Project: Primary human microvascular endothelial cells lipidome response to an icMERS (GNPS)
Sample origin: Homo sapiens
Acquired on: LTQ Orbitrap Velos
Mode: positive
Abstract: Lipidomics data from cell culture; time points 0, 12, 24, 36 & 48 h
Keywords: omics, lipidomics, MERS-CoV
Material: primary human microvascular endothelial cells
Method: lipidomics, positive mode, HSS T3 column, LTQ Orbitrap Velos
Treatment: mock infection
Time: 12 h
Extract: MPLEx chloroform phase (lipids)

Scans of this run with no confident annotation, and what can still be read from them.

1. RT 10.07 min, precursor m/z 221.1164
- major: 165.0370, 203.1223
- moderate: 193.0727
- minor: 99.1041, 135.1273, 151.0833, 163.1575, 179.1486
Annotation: The ion is C13H17O3+. This scan alone may not settle the call. Some main peaks are unassigned, so the spectrum may be mixed.

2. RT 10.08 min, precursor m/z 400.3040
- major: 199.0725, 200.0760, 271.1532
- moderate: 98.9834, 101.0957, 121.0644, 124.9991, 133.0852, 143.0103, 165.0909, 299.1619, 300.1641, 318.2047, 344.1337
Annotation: The ion is C22H42NO5+. This scan alone may not settle the call. Some main peaks are unassigned, so the spectrum may be mixed.

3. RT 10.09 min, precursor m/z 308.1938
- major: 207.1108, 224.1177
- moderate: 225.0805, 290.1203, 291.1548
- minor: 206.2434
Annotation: The ion is C16H26N3O3+. This scan alone may not settle the call.

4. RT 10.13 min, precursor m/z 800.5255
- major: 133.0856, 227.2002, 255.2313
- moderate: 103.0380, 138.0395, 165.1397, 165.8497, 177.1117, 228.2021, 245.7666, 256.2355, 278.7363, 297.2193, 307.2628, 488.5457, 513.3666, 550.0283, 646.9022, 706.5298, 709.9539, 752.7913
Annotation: Tentative composition C42H70N7O8+. This ion alone may not settle the call.

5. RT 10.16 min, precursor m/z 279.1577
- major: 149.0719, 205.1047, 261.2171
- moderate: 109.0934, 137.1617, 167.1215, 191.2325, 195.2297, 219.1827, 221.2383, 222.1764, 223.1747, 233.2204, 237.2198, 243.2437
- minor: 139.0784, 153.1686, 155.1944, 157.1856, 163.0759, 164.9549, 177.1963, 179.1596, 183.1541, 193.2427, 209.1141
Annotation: The ion is C16H23O4+. This scan alone may not settle the call. Some main peaks are unassigned, so the spectrum may be mixed.

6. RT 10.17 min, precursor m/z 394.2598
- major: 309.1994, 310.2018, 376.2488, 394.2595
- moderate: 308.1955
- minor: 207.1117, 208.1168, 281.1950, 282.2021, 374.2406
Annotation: Tentative composition C19H40NO5S+. This scan alone may not settle the call.

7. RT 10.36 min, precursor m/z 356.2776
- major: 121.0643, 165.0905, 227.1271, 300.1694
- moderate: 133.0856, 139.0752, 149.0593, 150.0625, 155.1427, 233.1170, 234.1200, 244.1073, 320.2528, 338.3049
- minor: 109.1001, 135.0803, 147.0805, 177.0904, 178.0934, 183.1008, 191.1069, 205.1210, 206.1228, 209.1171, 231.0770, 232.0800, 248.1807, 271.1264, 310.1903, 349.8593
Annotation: Main product ions: 227.1271 C12H19O4+, 165.0905 C10H13O2+, 121.0643 C8H9O+. Likely formula C20H34O4 ([M+NH4]+, ion C20H38NO4+).
Possible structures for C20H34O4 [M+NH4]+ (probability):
- CC(C)(C)CC(C)(C)c1ccc(OCCOCCOCCO)cc1 (0.32)
- 2-[2-(2-octoxyethoxy)ethoxy]ethoxybenzene, CCCCCCCCOCCOCCOCCOc1ccccc1 (0.05)
- none of these (0.63)

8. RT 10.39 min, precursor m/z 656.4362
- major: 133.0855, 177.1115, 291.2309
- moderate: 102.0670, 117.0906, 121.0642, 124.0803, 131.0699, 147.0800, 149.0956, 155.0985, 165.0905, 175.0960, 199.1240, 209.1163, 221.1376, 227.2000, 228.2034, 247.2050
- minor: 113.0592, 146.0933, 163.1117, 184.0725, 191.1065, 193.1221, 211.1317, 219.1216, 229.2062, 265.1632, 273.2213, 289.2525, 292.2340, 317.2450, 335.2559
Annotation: Ranked ion formulas (unconfirmed): C35H62NO10+ 0.13. Fragments with one fitting formula: 149.0956 C10H13O+, 133.0855 C6H13O3+, 131.0699 C6H11O3+, 117.0906 C6H13O2+. Often a marker: 133.0855 (polyethylene glycol unit); isomers are possible.

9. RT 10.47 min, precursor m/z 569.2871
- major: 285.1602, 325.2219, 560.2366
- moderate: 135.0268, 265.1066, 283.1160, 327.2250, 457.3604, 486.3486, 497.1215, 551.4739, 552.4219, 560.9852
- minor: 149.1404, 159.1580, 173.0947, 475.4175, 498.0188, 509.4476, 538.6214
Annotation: Tentative composition C36H41O6+. This scan alone may not settle the call. Some main peaks are unassigned, so the spectrum may be mixed.

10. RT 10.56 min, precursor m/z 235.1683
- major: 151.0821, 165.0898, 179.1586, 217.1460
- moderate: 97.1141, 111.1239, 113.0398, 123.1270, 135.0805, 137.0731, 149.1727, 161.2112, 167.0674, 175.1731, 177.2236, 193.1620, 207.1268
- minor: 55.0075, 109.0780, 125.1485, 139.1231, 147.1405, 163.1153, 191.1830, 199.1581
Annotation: Peaks explained: 165.0898 C10H13O2+, 135.0805 C9H11O+. Tentative composition C15H23O2+. Some main peaks are unassigned, so the spectrum may be mixed.

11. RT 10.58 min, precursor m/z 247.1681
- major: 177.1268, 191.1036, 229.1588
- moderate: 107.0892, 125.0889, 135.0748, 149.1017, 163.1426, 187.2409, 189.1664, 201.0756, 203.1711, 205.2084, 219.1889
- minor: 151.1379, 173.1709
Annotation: Assigned ions: 229.1588 C16H21O+, 177.1268 C12H17O+. Tentative composition C16H23O2+.

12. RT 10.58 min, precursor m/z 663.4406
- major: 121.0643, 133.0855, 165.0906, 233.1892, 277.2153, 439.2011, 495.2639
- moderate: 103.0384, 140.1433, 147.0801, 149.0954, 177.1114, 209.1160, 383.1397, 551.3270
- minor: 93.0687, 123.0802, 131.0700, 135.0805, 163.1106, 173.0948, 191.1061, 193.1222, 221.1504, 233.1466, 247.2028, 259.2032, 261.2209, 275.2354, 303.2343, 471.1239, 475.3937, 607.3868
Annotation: Fragments with one fitting formula: 140.1433 C9H18N+, 133.0855 C6H13O3+, 121.0643 C8H9O+, 103.0384 C4H7O3+. Often a marker: 133.0855 (polyethylene glycol unit); isomers are possible.

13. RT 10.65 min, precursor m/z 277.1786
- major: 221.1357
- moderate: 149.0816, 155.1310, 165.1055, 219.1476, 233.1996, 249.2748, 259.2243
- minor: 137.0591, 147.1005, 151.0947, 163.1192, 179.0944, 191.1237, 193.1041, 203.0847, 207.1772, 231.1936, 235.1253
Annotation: The ion is C17H25O3+. This scan alone may not settle the call. Some main peaks are unassigned, so the spectrum may be mixed.

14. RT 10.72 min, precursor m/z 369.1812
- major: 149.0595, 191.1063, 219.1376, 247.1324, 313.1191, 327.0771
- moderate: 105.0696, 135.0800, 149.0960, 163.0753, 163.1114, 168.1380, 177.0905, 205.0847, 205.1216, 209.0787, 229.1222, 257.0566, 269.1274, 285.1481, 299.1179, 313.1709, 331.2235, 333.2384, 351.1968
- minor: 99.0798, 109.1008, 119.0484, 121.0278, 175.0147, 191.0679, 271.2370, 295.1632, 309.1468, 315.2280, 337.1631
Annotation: Neutral losses: C4H8 to 313.1191. Fragments with one fitting formula: 168.1380 C10H18NO+, 163.1114 C11H15O+, 149.0960 C10H13O+, 135.0800 C9H11O+, 105.0696 C8H9+.

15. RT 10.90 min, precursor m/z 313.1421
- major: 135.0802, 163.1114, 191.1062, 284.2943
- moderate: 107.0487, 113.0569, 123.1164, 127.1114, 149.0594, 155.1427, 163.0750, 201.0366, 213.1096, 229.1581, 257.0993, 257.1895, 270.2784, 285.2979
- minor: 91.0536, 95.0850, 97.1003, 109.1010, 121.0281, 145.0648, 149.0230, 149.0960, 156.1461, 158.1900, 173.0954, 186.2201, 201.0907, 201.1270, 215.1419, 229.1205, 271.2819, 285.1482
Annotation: Peaks explained: 191.1062 C12H15O2+, 163.1114 C11H15O+, 149.0594 C9H9O2+, 135.0802 C9H11O+, 127.1114 C8H15O+, 107.0487 C7H7O+. Likely formula C19H20O4 ([M+H]+, ion C19H21O4+).

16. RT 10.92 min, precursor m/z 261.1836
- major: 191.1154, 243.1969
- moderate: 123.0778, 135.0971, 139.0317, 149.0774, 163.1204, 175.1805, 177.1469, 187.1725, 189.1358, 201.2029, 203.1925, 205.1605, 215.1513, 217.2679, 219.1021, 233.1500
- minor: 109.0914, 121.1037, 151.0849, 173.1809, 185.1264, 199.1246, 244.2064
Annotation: The ion is C17H25O2+. This scan alone may not settle the call. Some main peaks are unassigned, so the spectrum may be mixed.
